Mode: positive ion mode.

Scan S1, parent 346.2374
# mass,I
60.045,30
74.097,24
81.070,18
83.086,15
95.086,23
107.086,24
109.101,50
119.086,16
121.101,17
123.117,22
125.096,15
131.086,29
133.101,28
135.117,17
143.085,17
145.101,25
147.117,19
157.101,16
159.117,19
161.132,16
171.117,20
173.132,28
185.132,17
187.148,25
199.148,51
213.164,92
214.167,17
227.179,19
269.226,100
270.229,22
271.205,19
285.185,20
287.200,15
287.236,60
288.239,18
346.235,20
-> Best ion formula, uncertain: C21H32NO3+. Retention 4.6 min.
Structure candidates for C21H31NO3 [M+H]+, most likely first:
CC(=O)OC1CC2C3CCC4CC(O)C=CC4(C)C3CCC2(C)C1=N: 0.05
CC(=O)OC1=C(N)C2(C)CCC3C(CCC4CC(O)C=CC43C)C2C1: 0.04
CC(=O)OC1CCC2(C)C(=CCC3C4CCC(=O)NC4(C)CCC32)C1: 0.04
none of these: 0.87
Fragment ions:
346.235 = precursor
287.236 = C20H31O+ (CHNO2 lost)
287.200 = C19H27O2+ (C2H5NO lost)
285.185 = C19H25O2+ (C2H7NO lost)
269.226 = C20H29+ (CH3NO3 lost)
227.179 = C17H23+
213.164 = C16H21+
199.148 = C15H19+
187.148 = C14H19+
143.085 = C11H11+
125.096 = C8H13O+
119.086 = C9H11+
109.101 = C8H13+
107.086 = C8H11+
95.086 = C7H11+
83.086 = C6H11+
81.070 = C6H9+
74.097 = C4H12N+
60.045 = C2H6NO+

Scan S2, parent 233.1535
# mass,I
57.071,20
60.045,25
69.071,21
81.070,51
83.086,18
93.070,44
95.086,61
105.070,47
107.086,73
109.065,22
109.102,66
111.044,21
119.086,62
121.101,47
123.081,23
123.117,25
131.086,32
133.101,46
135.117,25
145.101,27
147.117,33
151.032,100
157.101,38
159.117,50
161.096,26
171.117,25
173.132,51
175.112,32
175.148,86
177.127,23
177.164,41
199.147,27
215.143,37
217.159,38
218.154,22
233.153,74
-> The ion is C15H21O2+. Retention 4.6 min.
Fragment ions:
233.153 = precursor
215.143 = C15H19O+ (H2O lost)
177.164 = C13H21+ (C2O2 lost)
177.127 = C12H17O+ (C3H4O lost)
175.148 = C13H19+ (C2H2O2 lost)
175.112 = C12H15O+ (C3H6O lost)
161.096 = C11H13O+ (C4H8O lost)
123.081 = C8H11O+
119.086 = C9H11+
111.044 = C6H7O2+
109.102 = C8H13+
109.065 = C7H9O+
107.086 = C8H11+
105.070 = C8H9+
95.086 = C7H11+
93.070 = C7H9+
83.086 = C6H11+
81.070 = C6H9+
69.071 = C5H9+
57.071 = C4H9+

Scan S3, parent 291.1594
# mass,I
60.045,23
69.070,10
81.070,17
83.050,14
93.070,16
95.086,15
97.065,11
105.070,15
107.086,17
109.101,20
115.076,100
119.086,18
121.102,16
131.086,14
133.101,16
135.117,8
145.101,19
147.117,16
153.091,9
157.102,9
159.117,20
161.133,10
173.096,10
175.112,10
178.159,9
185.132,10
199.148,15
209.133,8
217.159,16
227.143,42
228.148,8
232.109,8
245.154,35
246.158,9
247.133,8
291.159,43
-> The ion is C17H23O4+. A better scan would help confirm this. Retention 4.6 min.
Fragment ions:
291.159 = precursor
247.133 = C15H19O3+ (C2H4O lost)
245.154 = C16H21O2+ (CH2O2 lost)
227.143 = C16H19O+ (CH2O2 + H2O lost)
217.159 = C15H21O+ (C2H2O3 lost)
209.133 = C16H17+ (CH6O4 lost)
199.148 = C15H19+ (C2H4O4 lost)
175.112 = C12H15O+
173.096 = C12H13O+
153.091 = C9H13O2+
119.086 = C9H11+
115.076 = C6H11O2+
109.101 = C8H13+
107.086 = C8H11+
105.070 = C8H9+
97.065 = C6H9O+
95.086 = C7H11+
93.070 = C7H9+
83.050 = C5H7O+
81.070 = C6H9+
69.070 = C5H9+

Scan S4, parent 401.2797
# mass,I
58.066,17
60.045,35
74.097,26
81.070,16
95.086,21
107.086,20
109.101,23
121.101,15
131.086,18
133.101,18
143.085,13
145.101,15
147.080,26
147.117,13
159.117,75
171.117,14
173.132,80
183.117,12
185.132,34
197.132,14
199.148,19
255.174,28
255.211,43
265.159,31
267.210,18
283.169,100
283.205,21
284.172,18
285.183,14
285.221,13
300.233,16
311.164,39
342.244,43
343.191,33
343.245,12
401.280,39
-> Best ion formula, uncertain: C24H37N2O3+. This ion alone may not settle the call. Retention 4.7 min.
Fragment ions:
401.280 = precursor
342.244 = C22H32NO2+ (C2H5NO lost)
300.233 = C20H30NO+
285.221 = C20H29O+
283.205 = C20H27O+
283.169 = C19H23O2+
267.210 = C20H27+
255.211 = C19H27+
255.174 = C18H23O+
199.148 = C15H19+
197.132 = C15H17+
183.117 = C14H15+
147.080 = C10H11O+
143.085 = C11H11+
109.101 = C8H13+
107.086 = C8H11+
95.086 = C7H11+
81.070 = C6H9+
74.097 = C4H12N+
60.045 = C2H6NO+
58.066 = C3H8N+

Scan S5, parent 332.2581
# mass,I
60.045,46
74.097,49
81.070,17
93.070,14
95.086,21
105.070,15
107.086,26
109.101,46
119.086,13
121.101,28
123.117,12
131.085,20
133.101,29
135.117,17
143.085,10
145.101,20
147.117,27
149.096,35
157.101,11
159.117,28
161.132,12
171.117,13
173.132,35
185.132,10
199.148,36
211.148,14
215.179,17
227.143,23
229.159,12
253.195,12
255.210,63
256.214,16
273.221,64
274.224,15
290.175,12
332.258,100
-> Ion C21H34NO2+, likely [M+H]+ of C21H33NO2; structure open. Retention 4.7 min.
Structure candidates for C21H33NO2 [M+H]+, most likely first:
C=C1CC23CCC4C(C)(NC(C)=O)CCCC4(C)C2CCC1(O)C3: 0.25
none of these: 0.75
Fragment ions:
332.258 = precursor
273.221 = C19H29O+ (C2H5NO lost)
255.210 = C19H27+ (C2H7NO2 lost)
253.195 = C19H25+ (C2H9NO2 lost)
229.159 = C16H21O+
215.179 = C16H23+
199.148 = C15H19+
149.096 = C10H13O+
143.085 = C11H11+
119.086 = C9H11+
109.101 = C8H13+
107.086 = C8H11+
105.070 = C8H9+
95.086 = C7H11+
93.070 = C7H9+
81.070 = C6H9+
74.097 = C4H12N+
60.045 = C2H6NO+

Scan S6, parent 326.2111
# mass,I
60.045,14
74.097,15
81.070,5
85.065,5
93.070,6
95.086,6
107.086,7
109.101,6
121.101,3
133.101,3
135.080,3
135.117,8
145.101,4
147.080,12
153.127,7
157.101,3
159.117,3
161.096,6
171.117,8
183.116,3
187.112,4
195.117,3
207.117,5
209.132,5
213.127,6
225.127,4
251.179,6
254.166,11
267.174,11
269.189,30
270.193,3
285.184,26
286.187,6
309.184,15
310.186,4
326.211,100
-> Best ion formula, uncertain: C21H28NO2+. Retention 4.7 min.
Fragment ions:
326.211 = precursor
309.184 = C21H25O2+ (NH3 lost)
285.184 = C19H25O2+ (C2H3N lost)
269.189 = C19H25O+ (C2H3NO lost)
267.174 = C19H23O+ (C2H5NO lost)
254.166 = C18H22O+•
251.179 = C19H23+ (C2H5NO2 lost)
225.127 = C16H17O+
213.127 = C15H17O+
209.132 = C16H17+
207.117 = C16H15+
195.117 = C15H15+
187.112 = C13H15O+
183.116 = C14H15+
161.096 = C11H13O+
153.127 = C10H17O+
147.080 = C10H11O+
135.080 = C9H11O+
109.101 = C8H13+
107.086 = C8H11+
95.086 = C7H11+
93.070 = C7H9+
85.065 = C5H9O+
81.070 = C6H9+
74.097 = C4H12N+
60.045 = C2H6NO+

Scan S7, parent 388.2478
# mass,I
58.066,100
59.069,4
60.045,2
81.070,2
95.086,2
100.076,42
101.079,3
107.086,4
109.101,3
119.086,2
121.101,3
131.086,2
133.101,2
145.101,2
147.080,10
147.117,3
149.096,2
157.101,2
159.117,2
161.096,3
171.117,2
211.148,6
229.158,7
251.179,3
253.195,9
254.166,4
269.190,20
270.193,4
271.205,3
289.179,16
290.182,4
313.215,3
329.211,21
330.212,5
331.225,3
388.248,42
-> Best ion formula, uncertain: C23H34NO4+. A better scan would help confirm this. Retention 4.7 min.
Fragment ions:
388.248 = precursor
329.211 = C21H29O3+ (C2H5NO lost)
289.179 = C18H25O3+ (C5H9NO lost)
269.190 = C19H25O+
253.195 = C19H25+
229.158 = C16H21O+
211.148 = C16H19+
147.080 = C10H11O+
107.086 = C8H11+
100.076 = C5H10NO+
58.066 = C3H8N+

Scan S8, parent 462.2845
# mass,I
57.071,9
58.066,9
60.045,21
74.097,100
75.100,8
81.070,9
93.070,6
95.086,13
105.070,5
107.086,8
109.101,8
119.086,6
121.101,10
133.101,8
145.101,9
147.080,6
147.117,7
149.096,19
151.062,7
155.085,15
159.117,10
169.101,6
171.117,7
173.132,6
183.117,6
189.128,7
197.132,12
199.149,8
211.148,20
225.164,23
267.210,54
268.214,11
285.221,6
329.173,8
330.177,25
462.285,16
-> Ion C26H40NO6+, likely [M+H]+ of C26H39NO6; structure open. Retention 4.8 min.
Fragment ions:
462.285 = precursor
285.221 = C20H29O+
267.210 = C20H27+
225.164 = C17H21+
211.148 = C16H19+
199.149 = C15H19+
197.132 = C15H17+
189.128 = C13H17O+
183.117 = C14H15+
169.101 = C13H13+
155.085 = C12H11+
149.096 = C10H13O+
147.080 = C10H11O+
119.086 = C9H11+
109.101 = C8H13+
107.086 = C8H11+
105.070 = C8H9+
95.086 = C7H11+
93.070 = C7H9+
81.070 = C6H9+
74.097 = C4H12N+
60.045 = C2H6NO+
58.066 = C3H8N+
57.071 = C4H9+

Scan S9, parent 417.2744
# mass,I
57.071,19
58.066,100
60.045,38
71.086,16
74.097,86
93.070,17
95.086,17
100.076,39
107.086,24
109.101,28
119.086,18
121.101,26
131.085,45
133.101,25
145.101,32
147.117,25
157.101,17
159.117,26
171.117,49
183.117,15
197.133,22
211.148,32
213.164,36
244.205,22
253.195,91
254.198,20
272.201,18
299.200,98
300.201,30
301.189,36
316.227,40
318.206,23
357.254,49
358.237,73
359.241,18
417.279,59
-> Mass differences fit C2H4O2 to 357.254. Small ions: 119.086 C9H11+, 109.101 C8H13+, 107.086 C8H11+, 100.076 C5H10NO+, 95.086 C7H11+, 93.070 C7H9+, 74.097 C4H12N+, 71.086 C5H11+. Formula: undetermined. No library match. Retention 4.8 min.

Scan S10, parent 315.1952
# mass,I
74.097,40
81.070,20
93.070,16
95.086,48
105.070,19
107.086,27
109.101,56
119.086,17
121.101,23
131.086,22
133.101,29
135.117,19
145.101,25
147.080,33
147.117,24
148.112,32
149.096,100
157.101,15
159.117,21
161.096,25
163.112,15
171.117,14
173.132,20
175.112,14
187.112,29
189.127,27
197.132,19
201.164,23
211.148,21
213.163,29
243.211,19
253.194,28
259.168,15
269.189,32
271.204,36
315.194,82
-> [M+H]+ of C20H26O3; a weak lead is CC(C)c1ccc2c(c1)C(=O)CC1C(C)(C(=O)O)CCCC21C or something close to it. Class: Prenol lipids. Retention 4.8 min.
Structure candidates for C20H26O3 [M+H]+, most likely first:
CC(C)c1ccc2c(c1)C(=O)CC1C(C)(C(=O)O)CCCC21C: 0.09
12-Oxograndiflorenic acid, C=C1CC23CCC4C(C)(C(=O)O)CCCC4(C)C2=CC(=O)C1C3: 0.06
CC(C)c1ccc2c(c1)C(=O)CC1C(C)(OC=O)CCCC21C: 0.06
none of these: 0.79
Fragment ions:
315.194 = precursor
253.194 = C19H25+ (CH2O3 lost)
243.211 = C18H27+ (C2O3 lost)
213.163 = C16H21+
211.148 = C16H19+
201.164 = C15H21+
197.132 = C15H17+
189.127 = C13H17O+
187.112 = C13H15O+
175.112 = C12H15O+
163.112 = C11H15O+
161.096 = C11H13O+
149.096 = C10H13O+
147.080 = C10H11O+
119.086 = C9H11+
109.101 = C8H13+
107.086 = C8H11+
105.070 = C8H9+
95.086 = C7H11+
93.070 = C7H9+
81.070 = C6H9+

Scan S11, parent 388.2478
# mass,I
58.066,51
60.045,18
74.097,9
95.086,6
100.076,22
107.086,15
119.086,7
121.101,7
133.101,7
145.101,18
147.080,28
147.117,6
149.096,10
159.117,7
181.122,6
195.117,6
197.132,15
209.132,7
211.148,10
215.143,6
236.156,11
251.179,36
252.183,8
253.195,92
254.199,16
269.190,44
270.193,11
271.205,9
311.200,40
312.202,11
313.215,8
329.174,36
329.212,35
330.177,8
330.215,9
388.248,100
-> Best ion formula, uncertain: C23H34NO4+. A better scan would help confirm this. Retention 4.8 min.
Fragment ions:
388.248 = precursor
329.212 = C21H29O3+ (C2H5NO lost)
311.200 = C21H27O2+ (C2H7NO2 lost)
271.205 = C19H27O+
269.190 = C19H25O+
253.195 = C19H25+
251.179 = C19H23+
236.156 = C18H20+•
215.143 = C15H19O+
211.148 = C16H19+
209.132 = C16H17+
197.132 = C15H17+
195.117 = C15H15+
181.122 = C11H17O2+
149.096 = C10H13O+
147.080 = C10H11O+
119.086 = C9H11+
107.086 = C8H11+
100.076 = C5H10NO+
95.086 = C7H11+
74.097 = C4H12N+
60.045 = C2H6NO+
58.066 = C3H8N+

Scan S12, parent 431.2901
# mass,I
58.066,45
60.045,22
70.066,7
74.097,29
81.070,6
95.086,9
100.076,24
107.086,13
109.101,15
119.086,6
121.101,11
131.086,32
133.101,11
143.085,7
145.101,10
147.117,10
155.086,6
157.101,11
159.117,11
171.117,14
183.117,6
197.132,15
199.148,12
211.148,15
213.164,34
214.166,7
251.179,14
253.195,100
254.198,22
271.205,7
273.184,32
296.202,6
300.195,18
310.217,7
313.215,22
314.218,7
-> Best ion formula, uncertain: C25H39N2O4+. This ion alone may not settle the call. Retention 4.8 min.
Fragment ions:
310.217 = C21H28NO+
300.195 = C19H26NO2+
296.202 = C20H26NO+
273.184 = C18H25O2+
253.195 = C19H25+
251.179 = C19H23+
213.164 = C16H21+
211.148 = C16H19+
199.148 = C15H19+
197.132 = C15H17+
183.117 = C14H15+
155.086 = C12H11+
143.085 = C11H11+
119.086 = C9H11+
109.101 = C8H13+
107.086 = C8H11+
100.076 = C5H10NO+
95.086 = C7H11+
81.070 = C6H9+
74.097 = C4H12N+
70.066 = C4H8N+
60.045 = C2H6NO+
58.066 = C3H8N+

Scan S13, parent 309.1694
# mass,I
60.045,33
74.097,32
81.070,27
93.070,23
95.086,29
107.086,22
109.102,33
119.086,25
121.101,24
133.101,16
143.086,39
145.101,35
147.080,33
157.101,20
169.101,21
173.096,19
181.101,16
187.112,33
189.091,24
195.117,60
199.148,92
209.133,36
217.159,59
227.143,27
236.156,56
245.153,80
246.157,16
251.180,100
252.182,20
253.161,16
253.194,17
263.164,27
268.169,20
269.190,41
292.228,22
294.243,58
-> Best ion formula, uncertain: C17H25O5+. Retention 4.8 min.
Fragment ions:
263.164 = C16H23O3+ (CH2O2 lost)
245.153 = C16H21O2+ (CH2O2 + H2O lost)
227.143 = C16H19O+ (CH6O4 lost)
217.159 = C15H21O+ (C2H4O4 lost)
209.133 = C16H17+
199.148 = C15H19+
195.117 = C15H15+
189.091 = C12H13O2+
187.112 = C13H15O+
181.101 = C14H13+
173.096 = C12H13O+
169.101 = C13H13+
147.080 = C10H11O+
143.086 = C11H11+
119.086 = C9H11+
109.102 = C8H13+
107.086 = C8H11+
95.086 = C7H11+
93.070 = C7H9+
81.070 = C6H9+

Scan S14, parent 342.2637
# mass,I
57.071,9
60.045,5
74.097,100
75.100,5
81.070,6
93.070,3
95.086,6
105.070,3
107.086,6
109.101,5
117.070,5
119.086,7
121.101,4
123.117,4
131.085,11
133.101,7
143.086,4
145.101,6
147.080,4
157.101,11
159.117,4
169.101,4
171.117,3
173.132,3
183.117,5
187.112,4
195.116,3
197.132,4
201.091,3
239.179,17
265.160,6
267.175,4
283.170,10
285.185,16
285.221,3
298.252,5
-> Best ion formula, uncertain: C19H36NO4+. Retention 4.8 min.
Fragment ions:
239.179 = C18H23+
187.112 = C13H15O+
183.117 = C14H15+
169.101 = C13H13+
147.080 = C10H11O+
119.086 = C9H11+
117.070 = C9H9+
109.101 = C8H13+
107.086 = C8H11+
95.086 = C7H11+
81.070 = C6H9+
57.071 = C4H9+

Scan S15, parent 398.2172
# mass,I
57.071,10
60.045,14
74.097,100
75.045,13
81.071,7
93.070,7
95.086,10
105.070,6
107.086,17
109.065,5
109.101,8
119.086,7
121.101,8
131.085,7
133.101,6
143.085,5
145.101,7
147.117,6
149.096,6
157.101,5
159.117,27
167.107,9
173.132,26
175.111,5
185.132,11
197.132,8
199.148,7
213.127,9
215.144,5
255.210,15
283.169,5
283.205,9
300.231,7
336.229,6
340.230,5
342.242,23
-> Best ion formula, uncertain: C20H32NO7+. Retention 4.8 min.
Fragment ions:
283.169 = C19H23O2+
215.144 = C15H19O+
213.127 = C15H17O+
199.148 = C15H19+
197.132 = C15H17+
175.111 = C12H15O+
167.107 = C10H15O2+
149.096 = C10H13O+
143.085 = C11H11+
119.086 = C9H11+
109.101 = C8H13+
109.065 = C7H9O+
107.086 = C8H11+
105.070 = C8H9+
95.086 = C7H11+
93.070 = C7H9+
81.071 = C6H9+
75.045 = C3H7O2+
57.071 = C4H9+

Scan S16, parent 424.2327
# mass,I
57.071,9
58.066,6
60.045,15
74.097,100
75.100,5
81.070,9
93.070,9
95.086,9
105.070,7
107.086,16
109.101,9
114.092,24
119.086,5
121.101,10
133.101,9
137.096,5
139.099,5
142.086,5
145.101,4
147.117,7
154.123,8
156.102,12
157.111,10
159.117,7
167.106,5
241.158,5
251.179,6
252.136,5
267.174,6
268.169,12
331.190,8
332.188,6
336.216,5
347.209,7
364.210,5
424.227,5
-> Best ion formula, uncertain: C22H34NO7+. Retention 4.9 min.
Fragment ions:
267.174 = C19H23O+
251.179 = C19H23+
241.158 = C17H21O+
167.106 = C10H15O2+
156.102 = C8H14NO2+
154.123 = C9H16NO+
137.096 = C9H13O+
119.086 = C9H11+
109.101 = C8H13+
107.086 = C8H11+
105.070 = C8H9+
95.086 = C7H11+
93.070 = C7H9+
81.070 = C6H9+
57.071 = C4H9+

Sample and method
Source given for the study: environmental samples
Mass spectrometer: Q Exactive HF
Preparation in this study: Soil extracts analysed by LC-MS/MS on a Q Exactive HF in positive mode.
Setting: forest
Material: forest soil
Method: positive mode LC-MS/MS, Q Exactive HF
Data set: Tuebingen Forest Soil Meta-Metabolome
Accession: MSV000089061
